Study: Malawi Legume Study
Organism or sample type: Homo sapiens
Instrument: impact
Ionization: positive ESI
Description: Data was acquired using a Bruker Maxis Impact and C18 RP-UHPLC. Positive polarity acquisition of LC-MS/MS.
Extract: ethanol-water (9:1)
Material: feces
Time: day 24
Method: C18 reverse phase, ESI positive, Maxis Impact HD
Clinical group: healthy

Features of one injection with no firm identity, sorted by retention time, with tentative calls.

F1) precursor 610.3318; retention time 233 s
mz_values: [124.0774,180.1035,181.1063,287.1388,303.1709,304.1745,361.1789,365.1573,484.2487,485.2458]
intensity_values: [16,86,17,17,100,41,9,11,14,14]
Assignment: Ion formula probably C33H45N4O7+. What was isolated is the M+1 isotope of that ion. Estimated probability 0.64.

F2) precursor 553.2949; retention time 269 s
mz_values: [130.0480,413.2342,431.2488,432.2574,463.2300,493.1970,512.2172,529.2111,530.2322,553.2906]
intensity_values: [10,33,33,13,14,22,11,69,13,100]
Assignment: Not annotated.

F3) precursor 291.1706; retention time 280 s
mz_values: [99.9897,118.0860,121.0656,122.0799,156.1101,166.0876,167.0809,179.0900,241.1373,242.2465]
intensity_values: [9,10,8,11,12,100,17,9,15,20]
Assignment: By mass alone: 122.0799 C4H12NO3+, 118.0860 C5H12NO2+. Tentative formulas, best first: C16H23N2O3+ (score 0.47, explains 53%).

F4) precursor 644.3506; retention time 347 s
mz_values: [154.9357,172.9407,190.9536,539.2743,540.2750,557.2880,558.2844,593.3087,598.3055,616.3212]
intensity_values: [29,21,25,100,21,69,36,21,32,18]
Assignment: Precursor loses C2H4 to 616.3212, C2H6O to 598.3055.

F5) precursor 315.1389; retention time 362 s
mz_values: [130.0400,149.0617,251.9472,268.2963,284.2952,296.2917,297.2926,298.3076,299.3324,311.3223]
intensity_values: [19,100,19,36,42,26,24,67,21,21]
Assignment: No confident match or formula.
